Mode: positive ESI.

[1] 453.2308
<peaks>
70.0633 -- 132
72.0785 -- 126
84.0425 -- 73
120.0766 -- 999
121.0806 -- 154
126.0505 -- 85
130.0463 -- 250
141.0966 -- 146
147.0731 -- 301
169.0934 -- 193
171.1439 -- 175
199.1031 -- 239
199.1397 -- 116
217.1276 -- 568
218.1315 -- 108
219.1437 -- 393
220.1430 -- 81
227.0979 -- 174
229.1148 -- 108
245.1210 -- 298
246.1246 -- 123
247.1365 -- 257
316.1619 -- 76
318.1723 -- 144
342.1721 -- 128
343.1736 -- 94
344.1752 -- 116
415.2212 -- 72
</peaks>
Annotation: Low-mass fragments fit 72.0785 C4H10N+, 70.0633 C4H8N+. tR 4.0 min.

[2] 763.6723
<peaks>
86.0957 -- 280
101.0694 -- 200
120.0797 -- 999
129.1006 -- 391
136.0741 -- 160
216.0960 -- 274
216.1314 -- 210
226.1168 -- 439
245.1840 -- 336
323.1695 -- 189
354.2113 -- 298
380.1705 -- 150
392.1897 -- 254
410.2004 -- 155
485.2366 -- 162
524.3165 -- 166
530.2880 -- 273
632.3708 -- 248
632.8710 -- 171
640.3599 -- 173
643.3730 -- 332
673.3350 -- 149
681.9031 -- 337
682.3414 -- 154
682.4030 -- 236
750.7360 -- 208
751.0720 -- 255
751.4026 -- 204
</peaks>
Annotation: Low-mass fragments fit 101.0694 C4H9N2O+, 86.0957 C5H12N+. tR 4.0 min.

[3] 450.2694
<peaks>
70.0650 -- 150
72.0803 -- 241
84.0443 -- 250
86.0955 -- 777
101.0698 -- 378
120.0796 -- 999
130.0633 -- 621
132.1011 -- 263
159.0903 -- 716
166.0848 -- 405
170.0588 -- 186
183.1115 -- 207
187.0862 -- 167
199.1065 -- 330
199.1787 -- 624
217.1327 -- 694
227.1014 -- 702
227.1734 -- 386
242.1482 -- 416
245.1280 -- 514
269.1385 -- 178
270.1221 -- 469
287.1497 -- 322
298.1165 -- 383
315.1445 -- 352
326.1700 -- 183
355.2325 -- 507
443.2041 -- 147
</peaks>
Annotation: Low-mass fragments fit 101.0698 C4H9N2O+, 86.0955 C5H12N+, 84.0443 C4H6NO+, 72.0803 C4H10N+, 70.0650 C4H8N+. tR 4.1 min.

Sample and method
Organism or sample type: Mus musculus
Instrument: impact
Preparation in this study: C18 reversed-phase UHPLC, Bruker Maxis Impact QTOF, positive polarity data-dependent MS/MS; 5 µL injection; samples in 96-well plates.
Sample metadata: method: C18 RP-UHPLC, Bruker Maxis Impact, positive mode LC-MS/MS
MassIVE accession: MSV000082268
